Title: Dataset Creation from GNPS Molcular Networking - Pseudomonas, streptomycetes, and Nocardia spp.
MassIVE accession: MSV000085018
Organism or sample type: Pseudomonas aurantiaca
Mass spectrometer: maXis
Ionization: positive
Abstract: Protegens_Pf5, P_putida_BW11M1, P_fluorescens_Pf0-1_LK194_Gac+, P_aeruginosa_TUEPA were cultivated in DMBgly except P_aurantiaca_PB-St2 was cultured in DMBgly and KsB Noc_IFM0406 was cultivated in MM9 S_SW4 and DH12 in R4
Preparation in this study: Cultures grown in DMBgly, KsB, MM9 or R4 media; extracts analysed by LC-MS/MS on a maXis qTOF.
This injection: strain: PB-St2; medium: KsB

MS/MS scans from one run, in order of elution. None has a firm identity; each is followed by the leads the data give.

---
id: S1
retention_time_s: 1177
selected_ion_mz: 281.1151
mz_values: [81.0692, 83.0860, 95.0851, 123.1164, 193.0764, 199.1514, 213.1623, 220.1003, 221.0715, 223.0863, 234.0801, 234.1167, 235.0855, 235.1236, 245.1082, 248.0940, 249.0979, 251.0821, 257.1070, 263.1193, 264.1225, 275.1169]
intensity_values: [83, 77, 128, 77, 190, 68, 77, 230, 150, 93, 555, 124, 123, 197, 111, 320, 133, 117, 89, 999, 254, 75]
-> Reads as iron adduct ion (FeC10H24N3ONa+). Confidence 0.55.

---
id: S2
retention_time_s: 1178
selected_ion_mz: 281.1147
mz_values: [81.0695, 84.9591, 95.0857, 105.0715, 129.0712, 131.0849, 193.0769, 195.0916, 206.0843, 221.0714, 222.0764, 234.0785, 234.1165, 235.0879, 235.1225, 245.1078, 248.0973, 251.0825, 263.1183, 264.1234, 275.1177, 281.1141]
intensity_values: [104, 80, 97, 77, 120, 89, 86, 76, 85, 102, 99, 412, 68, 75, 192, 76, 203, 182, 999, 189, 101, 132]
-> Reads as iron adduct ion (FeC10H24N3ONa+). Confidence 0.55.

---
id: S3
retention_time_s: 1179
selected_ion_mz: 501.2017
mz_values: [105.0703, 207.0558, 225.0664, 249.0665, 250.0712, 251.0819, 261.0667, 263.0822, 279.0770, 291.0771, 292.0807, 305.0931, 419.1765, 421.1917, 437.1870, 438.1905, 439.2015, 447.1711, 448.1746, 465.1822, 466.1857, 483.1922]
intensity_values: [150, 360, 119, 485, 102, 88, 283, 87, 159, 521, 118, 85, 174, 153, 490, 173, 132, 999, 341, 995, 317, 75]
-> Ion C29H29N2O6+, likely [M+H]+ of C29H28N2O6; structure open. Confidence 0.88.
Annotated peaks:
- 105.0703 = C8H9+
- 207.0558 = C13H7N2O+
- 225.0664 = C13H9N2O2+
- 249.0665 = C15H9N2O2+
- 251.0819 = C15H11N2O2+
- 261.0667 = C16H9N2O2+
- 263.0822 = C16H11N2O2+
- 279.0770 = C16H11N2O3+
- 291.0771 = C17H11N2O3+
- 305.0931 = C18H13N2O3+ (loss of C11H16O3)
- 419.1765 = C28H23N2O2+ (loss of CH6O4)
- 421.1917 = C28H25N2O2+ (loss of CH4O4)
- 437.1870 = C28H25N2O3+ (loss of CH2O2 + H2O)
- 439.2015 = C28H27N2O3+ (loss of CH2O3)
- 447.1711 = C29H23N2O3+ (loss of 3 H2O)
- 465.1822 = C29H25N2O4+ (loss of 2 H2O)
- 483.1922 = C29H27N2O5+ (loss of H2O)
